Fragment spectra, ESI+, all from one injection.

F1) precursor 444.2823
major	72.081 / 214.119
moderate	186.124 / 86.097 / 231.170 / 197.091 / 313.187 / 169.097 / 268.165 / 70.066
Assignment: C20H38N5O6+; most likely C20H37N5O6 as [M+H]+. No structure assigned. It comes off at 2.7 min.
Peak formulas, by exact mass: m/z 70.066 C4H8N+ | m/z 72.081 C4H10N+ | m/z 86.097 C5H12N+ | m/z 169.097 C8H13N2O2+ | m/z 186.124 C8H16N3O2+ | m/z 214.119 C9H16N3O3+ | m/z 231.170 C11H23N2O3+ | m/z 268.165 C13H22N3O3+ | m/z 313.187 C14H25N4O4+

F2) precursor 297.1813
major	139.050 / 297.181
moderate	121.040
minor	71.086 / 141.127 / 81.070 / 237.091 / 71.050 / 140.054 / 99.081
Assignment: Candidate ion formulas, none certain: C15H25N2O4+, score 0.50. Top candidate: [M+H]+ of C15H24N2O4. Under C15H25N2O4+: fragments: 141.127 C9H17O+, 139.050 C6H7N2O2+, 121.040 C6H5N2O+, 71.086 C5H11+. It comes off at 2.7 min.

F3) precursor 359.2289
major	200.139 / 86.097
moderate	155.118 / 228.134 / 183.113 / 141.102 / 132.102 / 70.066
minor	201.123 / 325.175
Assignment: Tentatively Asn-Leu-Ile, CCC(C)C(NC(=O)C(CC(C)C)NC(=O)C(N)CC(N)=O)C(=O)O or a related isomer (C16H30N4O5, [M+H]+). Class: Polypeptides. It comes off at 2.7 min.
Peak formulas, by exact mass: m/z 70.066 C4H8N+ | m/z 86.097 C5H12N+ | m/z 132.102 C6H14NO2+ | m/z 141.102 C7H13N2O+ | m/z 155.118 C8H15N2O+ | m/z 183.113 C9H15N2O2+ | m/z 200.139 C9H18N3O2+ | m/z 201.123 C9H17N2O3+ | m/z 228.134 C10H18N3O3+

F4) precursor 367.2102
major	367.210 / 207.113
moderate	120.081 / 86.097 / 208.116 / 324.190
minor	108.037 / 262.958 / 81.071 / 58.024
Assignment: Low-mass fragments fit 120.081 C8H10N+, 86.097 C5H12N+. Often a marker: 120.081 (phenylalanine immonium), 86.097 (leucine or isoleucine immonium); isomers are possible. It comes off at 2.9 min.

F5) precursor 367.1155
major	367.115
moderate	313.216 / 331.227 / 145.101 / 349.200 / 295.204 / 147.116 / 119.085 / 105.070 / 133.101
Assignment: Low-mass fragments fit 145.101 C11H13+, 133.101 C10H13+, 119.085 C9H11+, 105.070 C8H9+. It comes off at 2.8 min.

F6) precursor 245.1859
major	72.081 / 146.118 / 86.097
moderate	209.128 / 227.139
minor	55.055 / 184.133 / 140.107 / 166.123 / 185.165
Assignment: Tentatively Isoleucylisoleucine, CCC(C)C(N)C(=O)NC(C(=O)O)C(C)CC or a related isomer (C12H24N2O3, [M+H]+). Class: Carboxylic acids and derivatives. It comes off at 2.7 min.
Peak formulas, by exact mass: m/z 55.055 C4H7+ | m/z 72.081 C4H10N+ | m/z 86.097 C5H12N+ | m/z 140.107 C8H14NO+ | m/z 146.118 C7H16NO2+ | m/z 166.123 C10H16NO+ | m/z 184.133 C10H18NO2+

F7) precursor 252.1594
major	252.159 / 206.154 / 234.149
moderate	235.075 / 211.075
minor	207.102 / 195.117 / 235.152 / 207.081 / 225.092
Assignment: C14H22NO3+; most likely C14H21NO3 as [M+H]+. No structure assigned. It comes off at 3.0 min.
Possible structures for C14H21NO3 [M+H]+ (probability): CC(C)CC(NCCc1ccc(O)cc1)C(=O)O: 0.10 | 8-(5-hydroxy-6-methyl-2-pyridinyl)octanoic acid, Cc1nc(CCCCCCCC(=O)O)ccc1O: 0.06 | 2-[(2-hydroxy-2-phenylethyl)amino]-4-methylpentanoic acid, CC(C)CC(NCC(O)c1ccccc1)C(=O)O: 0.05 | not listed: 0.79
Peak formulas, by exact mass: m/z 206.154 C13H20NO+ | m/z 207.102 C12H15O3+ | m/z 234.149 C14H20NO2+ | m/z 252.159 C14H22NO3+ (precursor)

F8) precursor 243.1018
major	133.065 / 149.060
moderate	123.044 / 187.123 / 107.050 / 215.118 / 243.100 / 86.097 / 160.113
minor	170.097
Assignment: Likely Equol, Oc1ccc(C2COc3cc(O)ccc3C2)cc1 (C15H14O3, [M+H]+). Class: Isoflavonoids. It comes off at 2.8 min.
Possible structures for C15H14O3 [M+H]+ (probability): Equol, Oc1ccc(C2COc3cc(O)ccc3C2)cc1: 0.78 | 7,4'-Dihydroxyflavan, Oc1ccc(C2CCc3ccc(O)cc3O2)cc1: 0.04 | not listed: 0.18
Peak formulas, by exact mass: m/z 107.050 C7H7O+ hydroxybenzyl | m/z 123.044 C7H7O2+ | m/z 133.065 C9H9O+ | m/z 149.060 C9H9O2+ | m/z 243.100 C15H15O3+ (precursor)

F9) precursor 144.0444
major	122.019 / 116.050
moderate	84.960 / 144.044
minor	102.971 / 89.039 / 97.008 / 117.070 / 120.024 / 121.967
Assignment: Composition C9H6NO+; not identified further. Much of the strong signal is not assigned to this ion. It comes off at 3.0 min.

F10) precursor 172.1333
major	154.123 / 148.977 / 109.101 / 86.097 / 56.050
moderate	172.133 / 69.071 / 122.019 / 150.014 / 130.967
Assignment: [M+H]+ of C9H17NO2; best candidate, uncertain: gabapentin, NCC1(CC(=O)O)CCCCC1. It comes off at 2.6 min.
Possible structures for C9H17NO2 [M+H]+ (probability): gabapentin, NCC1(CC(=O)O)CCCCC1: 0.69 | not listed: 0.31
Peak formulas, by exact mass: m/z 56.050 C3H6N+ | m/z 69.071 C5H9+ | m/z 86.097 C5H12N+ | m/z 109.101 C8H13+ | m/z 154.123 C9H16NO+ | m/z 172.133 C9H18NO2+ (precursor)

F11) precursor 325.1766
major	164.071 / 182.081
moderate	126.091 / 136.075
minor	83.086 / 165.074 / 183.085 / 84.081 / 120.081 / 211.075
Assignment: Candidate ion formulas, none certain: C16H25N2O5+, score 0.12. Low-mass fragments fit 126.091 C7H12NO+, 83.086 C6H11+. It comes off at 2.8 min.

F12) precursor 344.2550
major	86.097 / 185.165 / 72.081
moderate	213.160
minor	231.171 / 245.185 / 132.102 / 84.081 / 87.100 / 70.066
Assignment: Tentatively Val-Leu-Ile, CCC(C)C(NC(=O)C(CC(C)C)NC(=O)C(N)C(C)C)C(=O)O or a related isomer (C17H33N3O4, [M+H]+). It comes off at 2.9 min.
Possible structures for C17H33N3O4 [M+H]+ (probability): Val-Ile-Ile, CCC(C)C(NC(=O)C(NC(=O)C(N)C(C)C)C(C)CC)C(=O)O: 0.06 | Val-Ile-Leu, CCC(C)C(NC(=O)C(N)C(C)C)C(=O)NC(CC(C)C)C(=O)O: 0.04 | Val-Leu-Ile, CCC(C)C(NC(=O)C(CC(C)C)NC(=O)C(N)C(C)C)C(=O)O: 0.03 | not listed: 0.87
Peak formulas, by exact mass: m/z 72.081 C4H10N+ | m/z 86.097 C5H12N+ | m/z 132.102 C6H14NO2+ | m/z 185.165 C10H21N2O+ | m/z 213.160 C11H21N2O2+ | m/z 231.171 C11H23N2O3+ | m/z 245.185 C12H25N2O3+

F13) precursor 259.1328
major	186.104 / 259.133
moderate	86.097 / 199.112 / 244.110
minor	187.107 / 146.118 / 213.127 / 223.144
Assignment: Losses from the precursor: C2H4O2 to 199.112. Low-mass fragments fit 86.097 C5H12N+. Often a marker: 86.097 (leucine or isoleucine immonium); isomers are possible. It comes off at 3.0 min.

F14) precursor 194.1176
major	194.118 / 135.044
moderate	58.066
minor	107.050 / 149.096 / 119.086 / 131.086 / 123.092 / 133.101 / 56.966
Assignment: Composition C11H16NO2+; not identified further. A better scan would help confirm this. It comes off at 2.6 min.
Peak formulas, by exact mass: m/z 107.050 C7H7O+ | m/z 119.086 C9H11+ | m/z 131.086 C10H11+ | m/z 133.101 C10H13+ | m/z 135.044 C8H7O2+ | m/z 149.096 C10H13O+ | m/z 194.118 C11H16NO2+ (precursor)

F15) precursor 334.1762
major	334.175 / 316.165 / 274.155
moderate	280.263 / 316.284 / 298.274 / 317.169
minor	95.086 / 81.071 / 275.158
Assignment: Tentative composition C17H24N3O4+. It comes off at 3.0 min.
Peak formulas, by exact mass: m/z 81.071 C6H9+ | m/z 95.086 C7H11+ | m/z 274.155 C15H20N3O2+ | m/z 316.165 C17H22N3O3+ | m/z 334.175 C17H24N3O4+ (precursor)

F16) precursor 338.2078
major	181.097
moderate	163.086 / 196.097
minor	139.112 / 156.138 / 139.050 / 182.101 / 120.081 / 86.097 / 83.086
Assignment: Candidate ion formulas, none certain: C17H28N3O4+, score 0.26. Low-mass fragments fit 139.112 C9H15O+. It comes off at 2.8 min.

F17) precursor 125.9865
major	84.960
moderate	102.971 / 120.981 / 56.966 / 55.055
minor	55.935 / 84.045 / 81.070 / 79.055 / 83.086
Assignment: Reads as calcium adduct ion (CaC3H4NO2+). It comes off at 2.8 min.

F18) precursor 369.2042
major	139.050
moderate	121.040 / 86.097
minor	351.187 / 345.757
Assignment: Low-mass fragments fit 139.050 C6H7N2O2+, 86.097 C5H12N+. It comes off at 2.7 min.

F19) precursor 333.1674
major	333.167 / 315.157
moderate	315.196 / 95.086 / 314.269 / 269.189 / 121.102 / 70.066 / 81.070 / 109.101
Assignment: Losses from the precursor: H2O to 315.157. Low-mass fragments fit 121.102 C9H13+, 109.101 C8H13+, 95.086 C7H11+, 81.070 C6H9+. It comes off at 3.1 min.

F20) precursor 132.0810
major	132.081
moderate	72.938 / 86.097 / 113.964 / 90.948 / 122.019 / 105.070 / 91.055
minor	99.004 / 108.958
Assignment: Tentative composition C9H10N+. It comes off at 2.6 min.

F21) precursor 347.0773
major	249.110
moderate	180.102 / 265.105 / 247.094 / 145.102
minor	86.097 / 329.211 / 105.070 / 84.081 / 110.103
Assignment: Tentative composition C12H20NaO8S+. It comes off at 2.6 min.
Peak formulas, by exact mass: m/z 105.070 C8H9+ | m/z 145.102 C11H13+ | m/z 249.110 C12H18NaO4+ | m/z 265.105 C12H18NaO5+

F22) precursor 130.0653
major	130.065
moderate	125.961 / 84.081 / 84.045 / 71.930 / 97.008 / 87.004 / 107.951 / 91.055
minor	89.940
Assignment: Tentative composition C9H8N+. A better scan would help confirm this. Much of the strong signal is not assigned to this ion. It comes off at 2.8 min.

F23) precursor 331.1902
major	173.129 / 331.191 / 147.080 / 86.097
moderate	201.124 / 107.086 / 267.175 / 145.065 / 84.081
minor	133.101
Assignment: Losses from the precursor: CH2O2 + H2O to 267.175. Low-mass fragments fit 173.129 C8H17N2O2+, 133.101 C10H13+, 107.086 C8H11+, 86.097 C5H12N+, 84.081 C5H10N+. Often a marker: 86.097 (leucine or isoleucine immonium); isomers are possible. It comes off at 2.6 min.

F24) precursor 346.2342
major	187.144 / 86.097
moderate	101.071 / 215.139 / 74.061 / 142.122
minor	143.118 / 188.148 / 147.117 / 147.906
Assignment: Tentatively Thr-Ile-Leu, CCC(C)C(NC(=O)C(N)C(C)O)C(=O)NC(CC(C)C)C(=O)O or a related isomer (C16H31N3O5, [M+H]+). It comes off at 2.7 min.
Possible structures for C16H31N3O5 [M+H]+ (probability): Thr-Ile-Leu, CCC(C)C(NC(=O)C(N)C(C)O)C(=O)NC(CC(C)C)C(=O)O: 0.09 | Thr-Ile-Ile, CCC(C)C(NC(=O)C(NC(=O)C(N)C(C)O)C(C)CC)C(=O)O: 0.05 | Thr-Leu-Leu, CC(C)CC(NC(=O)C(CC(C)C)NC(=O)C(N)C(C)O)C(=O)O: 0.05 | Thr-Leu-Ile, CCC(C)C(NC(=O)C(CC(C)C)NC(=O)C(N)C(C)O)C(=O)O: 0.04 | not listed: 0.77
Peak formulas, by exact mass: m/z 74.061 C3H8NO+ | m/z 86.097 C5H12N+ | m/z 101.071 C4H9N2O+ | m/z 142.122 C8H16NO+ | m/z 143.118 C7H15N2O+ | m/z 187.144 C9H19N2O2+ | m/z 215.139 C10H19N2O3+

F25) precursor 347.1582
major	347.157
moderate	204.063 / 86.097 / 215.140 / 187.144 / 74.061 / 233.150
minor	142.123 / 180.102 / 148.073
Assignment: Low-mass fragments fit 142.123 C8H16NO+, 86.097 C5H12N+, 74.061 C3H8NO+. Often a marker: 86.097 (leucine or isoleucine immonium); isomers are possible. It comes off at 2.8 min.

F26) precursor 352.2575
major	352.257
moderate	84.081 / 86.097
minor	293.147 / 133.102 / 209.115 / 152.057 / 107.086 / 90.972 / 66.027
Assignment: C17H35N3NaO3+; most likely C17H35N3O3 as [M+Na]+. No structure assigned. Class: Carboxylic acids and derivatives. This ion alone may not settle the call. It comes off at 2.9 min.
Peak formulas, by exact mass: m/z 84.081 C5H10N+ | m/z 86.097 C5H12N+ | m/z 107.086 C8H11+ | m/z 133.102 C10H13+ | m/z 209.115 C10H18NaO3+ | m/z 352.257 C17H35N3NaO3+ (precursor)

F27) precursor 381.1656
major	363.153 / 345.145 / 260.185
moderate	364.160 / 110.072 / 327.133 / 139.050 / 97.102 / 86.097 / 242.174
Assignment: Tentative composition C18H25N2O7+. This ion alone may not settle the call. It comes off at 2.9 min.

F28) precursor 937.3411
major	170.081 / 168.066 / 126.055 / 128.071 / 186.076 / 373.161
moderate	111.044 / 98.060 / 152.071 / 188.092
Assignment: Low-mass fragments fit 168.066 C8H10NO3+, 152.071 C8H10NO2+, 128.071 C6H10NO2+, 126.055 C6H8NO2+, 111.044 C6H7O2+, 98.060 C5H8NO+. It comes off at 2.8 min.

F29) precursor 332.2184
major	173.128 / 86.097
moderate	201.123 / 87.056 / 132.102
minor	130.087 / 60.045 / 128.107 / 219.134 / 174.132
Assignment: Tentatively Ser-Ile-Leu, CCC(C)C(NC(=O)C(N)CO)C(=O)NC(CC(C)C)C(=O)O or a related isomer (C15H29N3O5, [M+H]+). It comes off at 2.7 min.
Possible structures for C15H29N3O5 [M+H]+ (probability): Ser-Ile-Ile, CCC(C)C(NC(=O)C(NC(=O)C(N)CO)C(C)CC)C(=O)O: 0.16 | Ser-Ile-Leu, CCC(C)C(NC(=O)C(N)CO)C(=O)NC(CC(C)C)C(=O)O: 0.10 | Ser-Leu-Leu, CC(C)CC(NC(=O)C(CC(C)C)NC(=O)C(N)CO)C(=O)O: 0.04 | Ser-Leu-Ile, CCC(C)C(NC(=O)C(CC(C)C)NC(=O)C(N)CO)C(=O)O: 0.04 | not listed: 0.66
Peak formulas, by exact mass: m/z 60.045 C2H6NO+ | m/z 86.097 C5H12N+ | m/z 87.056 C3H7N2O+ | m/z 128.107 C7H14NO+ | m/z 130.087 C6H12NO2+ | m/z 132.102 C6H14NO2+ | m/z 173.128 C8H17N2O2+ | m/z 201.123 C9H17N2O3+ | m/z 219.134 C9H19N2O4+

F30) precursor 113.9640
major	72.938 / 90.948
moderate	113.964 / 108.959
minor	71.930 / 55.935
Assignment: Reads as iron adduct ion (FeC2H4NO+). It comes off at 3.0 min.

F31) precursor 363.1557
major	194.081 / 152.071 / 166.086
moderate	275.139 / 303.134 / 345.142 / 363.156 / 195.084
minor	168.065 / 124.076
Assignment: Tentative composition C18H23N2O6+. It comes off at 2.9 min.
Peak formulas, by exact mass: m/z 152.071 C8H10NO2+ | m/z 166.086 C9H12NO2+ | m/z 168.065 C8H10NO3+ | m/z 194.081 C10H12NO3+ | m/z 275.139 C15H19N2O3+ | m/z 303.134 C16H19N2O4+ | m/z 363.156 C18H23N2O6+ (precursor)

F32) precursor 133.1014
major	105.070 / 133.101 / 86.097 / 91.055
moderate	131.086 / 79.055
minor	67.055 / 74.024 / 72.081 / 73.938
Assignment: Losses from the precursor: C2H4 to 105.070, C3H6 to 91.055. Low-mass fragments fit 131.086 C10H11+, 105.070 C8H9+, 91.055 C7H7+, 79.055 C6H7+. Often a marker: 91.055 (benzyl or tropylium); isomers are possible. It comes off at 3.0 min.

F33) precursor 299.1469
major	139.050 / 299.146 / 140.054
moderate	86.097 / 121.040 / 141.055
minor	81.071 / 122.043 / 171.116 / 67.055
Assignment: Low-mass fragments fit 139.050 C6H7N2O2+, 86.097 C5H12N+, 81.071 C6H9+. It comes off at 2.8 min.

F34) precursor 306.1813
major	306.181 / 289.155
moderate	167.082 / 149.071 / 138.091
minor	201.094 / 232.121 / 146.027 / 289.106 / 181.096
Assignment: Tentative composition C16H24N3O3+. It comes off at 2.9 min.
Peak formulas, by exact mass: m/z 138.091 C8H12NO+ | m/z 149.071 C8H9N2O+ | m/z 167.082 C8H11N2O2+ | m/z 232.121 C13H16N2O2+• | m/z 289.155 C16H21N2O3+ | m/z 306.181 C16H24N3O3+ (precursor)

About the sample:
Species: Rattus norvegicus
Instrument: Q Exactive
Run details: strain: Sprague Dawley; extract: methanol-water methanol-water (1:1); material: feces; method: C18 reverse phase, positive mode, Q Exactive; time: time point 2; treatment: prebiotic diet (GOS and polydextrose); latitude and longitude as deposited: 42.06 N, 87.67 W
Title: ONR Primary - Stool and Plasma
MassIVE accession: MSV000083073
